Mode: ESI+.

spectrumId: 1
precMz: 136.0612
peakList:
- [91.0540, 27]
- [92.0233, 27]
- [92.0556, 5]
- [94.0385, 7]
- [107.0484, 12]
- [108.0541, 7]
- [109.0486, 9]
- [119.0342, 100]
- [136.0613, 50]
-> The ion is C5H6N5+. Class: Imidazopyrimidines. This scan alone may not settle the call. RT = 0.3 min.
Annotated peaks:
  136.0613 C5H6N5+ precursor
  119.0342 C5H3N4+
  94.0385 C4H4N3+
  92.0233 C4H2N3+

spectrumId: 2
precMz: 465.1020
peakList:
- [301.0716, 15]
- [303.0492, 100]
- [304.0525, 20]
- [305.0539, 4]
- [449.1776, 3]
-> The ion is C21H21O12+. Class: Flavonoids. This scan alone may not settle the call. RT = 3.0 min.
Chance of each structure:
  Delphinidin 3-galactoside, OCC1OC(Oc2cc3c(O)cc(O)cc3[o+]c2-c2cc(O)c(O)c(O)c2)C(O)C(O)C1O as [M]+ 35%
  Delphinidin 3-galactoside, [O-]c1c(O)cc(-c2[o+]c3cc(O)cc(O)c3cc2OC2OC(CO)C(O)C(O)C2O)cc1O as [M+H]+ 11%
  Isoquercitroside, O=c1c(OC2OC(C(O)CO)C(O)C2O)c(-c2ccc(O)c(O)c2)oc2cc(O)cc(O)c12 as [M+H]+ 7%
  Hyperoside, O=c1c(OC2OC(CO)C(O)C(O)C2O)c(-c2ccc(O)c(O)c2)oc2cc(O)cc(O)c12 as [M+H]+ 4%
  not listed 43%
Annotated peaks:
  303.0492 C15H11O7+

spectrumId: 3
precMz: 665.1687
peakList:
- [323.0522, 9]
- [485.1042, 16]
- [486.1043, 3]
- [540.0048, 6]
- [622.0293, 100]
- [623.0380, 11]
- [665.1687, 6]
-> Best ion formula, uncertain: C28H34NaO17+. Much of the strong signal is not assigned to this ion. RT = 3.1 min

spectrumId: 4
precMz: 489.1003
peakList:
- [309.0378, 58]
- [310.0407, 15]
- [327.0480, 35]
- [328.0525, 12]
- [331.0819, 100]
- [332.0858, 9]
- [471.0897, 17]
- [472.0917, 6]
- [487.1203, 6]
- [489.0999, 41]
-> The ion is C21H22NaO12+. This scan alone may not settle the call. RT = 3.3 min

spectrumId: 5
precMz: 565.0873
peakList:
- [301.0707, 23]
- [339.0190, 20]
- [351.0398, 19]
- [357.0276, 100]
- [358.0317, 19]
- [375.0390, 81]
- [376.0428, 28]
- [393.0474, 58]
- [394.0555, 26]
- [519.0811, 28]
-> Precursor loses CH2O2 to 519.0811. Ranked ion formulas (unconfirmed): C30H17N2O10+ (score 0.48, explains 89%). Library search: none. RT = 3.5 min

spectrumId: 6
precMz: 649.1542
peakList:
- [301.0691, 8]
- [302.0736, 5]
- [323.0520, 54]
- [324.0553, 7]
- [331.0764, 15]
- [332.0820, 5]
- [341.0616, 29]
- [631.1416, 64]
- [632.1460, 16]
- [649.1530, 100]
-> Precursor loses H2O to 631.1416. Ranked ion formulas (unconfirmed): C31H30NaO14+ (score 0.22, explains 96%). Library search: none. RT = 4.3 min

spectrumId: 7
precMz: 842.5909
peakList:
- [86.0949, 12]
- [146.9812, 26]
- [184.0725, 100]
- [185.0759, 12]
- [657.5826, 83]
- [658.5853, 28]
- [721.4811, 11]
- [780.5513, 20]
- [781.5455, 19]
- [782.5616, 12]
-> Lipid PS 40:3 (C46H84NO10P, [M+H]+); chains and positions are not fixed. RT = 9.2 min

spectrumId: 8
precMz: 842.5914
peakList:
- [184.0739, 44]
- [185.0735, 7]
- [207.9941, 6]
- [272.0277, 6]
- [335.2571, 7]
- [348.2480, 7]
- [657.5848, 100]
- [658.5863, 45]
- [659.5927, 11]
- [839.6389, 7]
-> Likely formula C46H84NO10P ([M+H]+, ion C46H85NO10P+). RT = 10.0 min.
Annotated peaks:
  335.2571 C21H35O3+
  184.0739 C12H10NO+

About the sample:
Source given for the study: food metagenome
Mass spectrometer: maXis
Method: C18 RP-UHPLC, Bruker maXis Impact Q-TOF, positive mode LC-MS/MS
Extract: ethanol
Material: food and beverage
Title: Global Foodomics dataset 3500
